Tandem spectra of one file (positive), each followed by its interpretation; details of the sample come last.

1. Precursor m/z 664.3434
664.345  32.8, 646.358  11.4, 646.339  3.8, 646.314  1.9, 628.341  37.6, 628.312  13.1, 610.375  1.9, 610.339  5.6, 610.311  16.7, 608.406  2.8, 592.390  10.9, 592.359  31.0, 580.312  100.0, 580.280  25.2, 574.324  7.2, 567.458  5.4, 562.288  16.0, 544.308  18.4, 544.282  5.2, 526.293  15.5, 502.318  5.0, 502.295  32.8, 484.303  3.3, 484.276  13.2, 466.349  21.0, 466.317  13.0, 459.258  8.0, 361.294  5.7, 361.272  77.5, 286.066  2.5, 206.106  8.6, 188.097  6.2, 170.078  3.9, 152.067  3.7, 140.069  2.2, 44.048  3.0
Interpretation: Precursor loses 3 H2O to 610.311, C6H10O5 to 502.295. Tentative formulas, best first: C38H50NO9+, score 0.25. RT = 208 s

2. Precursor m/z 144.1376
126.073  3.2, 98.082  8.6, 97.070  22.7, 85.064  37.2 C5H9O+ loss of C3H9N, 83.059  38.0, 82.051  93.7, 81.044  51.1, 70.062  18.1, 67.053  100.0 C5H7+ loss of C3H11NO, 60.080  40.2 C3H10N+ loss of C5H8O, 59.074  2.2, 58.066  17.5 C3H8N+ loss of C5H10O, 57.069  19.6 C4H9+ loss of C4H9NO, 55.053  6.4 C4H7+ loss of C4H11NO, 45.058  9.7, 44.047  5.7, 43.017  31.8 C2H3O+ loss of C6H15N, 41.038  25.8 C3H5+ loss of C5H13NO
Interpretation: Likely formula C8H17NO ([M+H]+, ion C8H18NO+). RT = 204 s

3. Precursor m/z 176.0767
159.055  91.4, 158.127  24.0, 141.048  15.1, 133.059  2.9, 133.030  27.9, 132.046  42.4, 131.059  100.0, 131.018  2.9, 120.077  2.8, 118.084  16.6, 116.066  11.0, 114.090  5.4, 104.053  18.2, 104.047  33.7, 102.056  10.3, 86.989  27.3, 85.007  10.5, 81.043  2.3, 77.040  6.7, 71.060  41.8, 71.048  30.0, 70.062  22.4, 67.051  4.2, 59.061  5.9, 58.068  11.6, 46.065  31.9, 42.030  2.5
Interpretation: By mass alone: 118.084 C5H12NO2+, 102.056 C4H8NO2+, 46.065 C2H8N+. RT = 204 s

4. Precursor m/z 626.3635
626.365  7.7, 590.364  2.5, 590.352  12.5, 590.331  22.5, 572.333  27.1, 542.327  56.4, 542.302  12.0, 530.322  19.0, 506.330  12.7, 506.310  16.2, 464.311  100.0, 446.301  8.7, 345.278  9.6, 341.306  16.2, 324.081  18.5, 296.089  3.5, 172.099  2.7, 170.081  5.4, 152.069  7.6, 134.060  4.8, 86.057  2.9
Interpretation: Precursor loses 3 H2O to 572.333, C6H10O5 to 464.311. RT = 210 s

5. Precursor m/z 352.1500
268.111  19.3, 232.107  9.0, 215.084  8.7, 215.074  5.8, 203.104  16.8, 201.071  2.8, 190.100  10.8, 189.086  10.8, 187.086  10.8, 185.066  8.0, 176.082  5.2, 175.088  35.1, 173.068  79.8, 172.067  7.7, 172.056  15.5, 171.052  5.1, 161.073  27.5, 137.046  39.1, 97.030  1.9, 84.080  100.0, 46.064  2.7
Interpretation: Precursor loses C6H10O5 to 190.100. Tentative formulas, best first: C13H26N3O6S+, score 0.85. Top candidate: [M+H]+ of C13H25N3O6S. Assuming C13H26N3O6S+: peaks explained: 268.111 C12H18N3O2S+, 232.107 C12H14N3O2+, 215.084 C9H15N2O2S+, 215.074 C10H15O3S+, 190.100 C7H16N3OS+, 189.086 C7H13N2O4+, 187.086 C11H11N2O+, 173.068 C10H9N2O+, 161.073 C6H13N2OS+, 84.080 C5H10N+. RT = 207 s

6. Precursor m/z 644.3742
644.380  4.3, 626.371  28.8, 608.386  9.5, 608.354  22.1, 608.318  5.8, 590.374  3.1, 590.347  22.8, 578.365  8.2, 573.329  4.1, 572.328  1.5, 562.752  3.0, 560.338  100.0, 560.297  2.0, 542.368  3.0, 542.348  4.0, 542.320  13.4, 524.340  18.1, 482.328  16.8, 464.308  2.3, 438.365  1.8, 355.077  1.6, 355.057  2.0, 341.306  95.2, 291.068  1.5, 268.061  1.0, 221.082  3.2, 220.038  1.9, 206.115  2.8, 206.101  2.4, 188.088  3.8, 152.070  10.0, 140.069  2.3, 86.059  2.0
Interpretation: Precursor loses 2 H2O to 608.354, 3 H2O to 590.347, C6H10O5 to 482.328. Tentative formulas, best first: C36H54NO9+, score 0.18. RT = 209 s

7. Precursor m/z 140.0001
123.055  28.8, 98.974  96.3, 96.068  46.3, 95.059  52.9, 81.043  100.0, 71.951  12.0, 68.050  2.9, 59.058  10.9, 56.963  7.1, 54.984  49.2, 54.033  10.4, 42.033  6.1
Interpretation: By mass alone: 42.033 C2H4N+. RT = 200 s

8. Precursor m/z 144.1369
144.138  12.8 C8H18NO+ precursor, 102.967  3.6, 97.069  7.0, 85.063  60.7 C5H9O+ loss of C3H9N, 83.085  6.5 C6H11+ loss of C2H7NO, 82.049  3.2, 70.067  3.0, 67.053  100.0 C5H7+ loss of C3H11NO, 65.039  17.2 C5H5+ loss of C3H13NO, 60.080  75.0 C3H10N+ loss of C5H8O, 58.063  16.3 C3H8N+ loss of C5H10O, 57.069  36.3 C4H9+ loss of C4H9NO, 57.033  10.8 C3H5O+ loss of C5H13N, 55.055  2.6, 45.058  17.9, 44.019  7.1, 43.017  29.2 C2H3O+ loss of C6H15N, 41.038  43.3 C3H5+ loss of C5H13NO
Interpretation: Likely formula C8H18NO ([M]+, ion C8H18NO+). RT = 205 s.
Chance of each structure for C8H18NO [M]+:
- trimethyl(oxolan-2-ylmethyl)azanium, C[N+](C)(C)CC1CCCO1: 8%
- trimethyl(5-oxopentyl)azanium, C[N+](C)(C)CCCCC=O: 3%
- other: 89%

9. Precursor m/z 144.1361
97.073  19.8, 95.059  14.7, 85.063  34.7 C5H9O+ loss of C3H9N, 84.080  27.6 C5H10N+ loss of C3H8O, 81.046  31.6, 71.051  4.2, 70.063  16.8 C4H8N+ loss of C4H10O, 67.052  100.0 C5H7+ loss of C3H11NO, 60.081  52.4 C3H10N+ loss of C5H8O, 58.064  30.6 C3H8N+ loss of C5H10O, 57.069  51.1 C4H9+ loss of C4H9NO, 45.058  21.9, 43.016  23.0 C2H3O+ loss of C6H15N, 41.038  45.0 C3H5+ loss of C5H13NO
Interpretation: Likely formula C8H18NO ([M]+, ion C8H18NO+). RT = 200 s.
Chance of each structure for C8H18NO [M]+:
- trimethyl(oxolan-2-ylmethyl)azanium, C[N+](C)(C)CC1CCCO1: 7%
- trimethyl(5-oxopentyl)azanium, C[N+](C)(C)CCCCC=O: 3%
- other: 90%

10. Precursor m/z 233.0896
215.114  36.7, 215.104  16.3, 146.059  33.6 C9H8NO+ loss of C3H5NO2, 144.067  20.0, 143.086  26.6 C11H11+ loss of CH2N2O3, 142.076  13.2, 116.069  6.0, 82.062  5.0, 71.068  11.7, 71.048  4.7 C4H7O+ loss of C8H6N2O2, 70.064  100.0 C4H8N+ loss of C8H5NO3, 43.017  16.4 C2H3O+ loss of C10H10N2O2
Interpretation: Likely formula C12H12N2O3 ([M+H]+, ion C12H13N2O3+). This scan alone may not settle the call. RT = 197 s.
Chance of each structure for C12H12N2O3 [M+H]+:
- O=CNC(Cc1c[nH]c2ccccc12)C(=O)O: 48%
- other: 52%

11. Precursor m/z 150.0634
150.064  100.0 C5H9N3NaO+ precursor, 125.072  12.3, 122.069  41.6 C4H9N3Na+ loss of CO, 122.029  6.9, 104.050  12.8, 81.043  11.3, 73.062  5.4, 73.044  8.1, 66.044  8.9, 65.037  5.1, 45.033  21.1 C2H5O+ loss of C3H4N3Na
Interpretation: Ion formula probably C5H9N3NaO+. Another ion of the same compound would help confirm this. RT = 202 s

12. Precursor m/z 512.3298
512.336  100.0 C24H51NO8P+ precursor, 494.321  17.6 C24H49NO7P+ loss of H2O, 336.035  0.5, 319.223  0.8, 311.253  0.9, 228.098  1.2, 184.073  48.6, 112.050  31.2, 104.106  27.4 C5H14NO+, 86.094  1.2
Interpretation: A weak lead: LPC 16:0;O, C24H50NO8P, [M+H]+. This scan alone may not settle the call. RT = 197 s

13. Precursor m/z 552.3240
552.326  100.0 C26H51NO9P+ precursor, 534.322  93.5 C26H49NO8P+ loss of H2O, 516.305  22.6 C26H47NO7P+ loss of 2 H2O, 492.305  3.1, 452.232  12.1, 412.205  31.7 C17H35NO8P+ loss of C9H16O, 184.071  32.7 C5H15NO4P+, 177.108  11.3, 133.082  4.9, 112.050  3.0, 104.107  28.2 C5H14NO+, 87.043  6.0 C4H7O2+, 45.033  1.0
Interpretation: A weak lead: LPC 18:2;O2, C26H50NO9P, [M+H]+. RT = 198 s

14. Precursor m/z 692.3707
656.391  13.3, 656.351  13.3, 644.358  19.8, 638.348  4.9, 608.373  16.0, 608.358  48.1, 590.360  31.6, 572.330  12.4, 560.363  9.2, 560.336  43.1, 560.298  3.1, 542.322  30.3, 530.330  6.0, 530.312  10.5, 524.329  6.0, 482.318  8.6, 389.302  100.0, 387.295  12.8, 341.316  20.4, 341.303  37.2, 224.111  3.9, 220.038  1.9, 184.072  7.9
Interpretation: Precursor loses HCl to 656.391, 2 H2O to 656.351. RT = 209 s

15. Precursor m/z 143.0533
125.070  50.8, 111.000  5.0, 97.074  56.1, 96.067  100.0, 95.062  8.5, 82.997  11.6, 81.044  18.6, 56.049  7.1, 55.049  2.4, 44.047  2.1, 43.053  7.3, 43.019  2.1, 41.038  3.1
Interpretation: By mass alone: 95.062 C5H7N2+. RT = 199 s

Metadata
Preparation in this study: UPLC-QTOF-MS of vinegar, positive mode.
Study design: Metabolites in vinegar were profiled by UPLC-QTOF-MS.
Run type: pooled QC
Method: positive mode UPLC-QTOF
Study: Analysis of metabolites in vinegar using UPLC-Qtof-MS
Keywords: vinegar
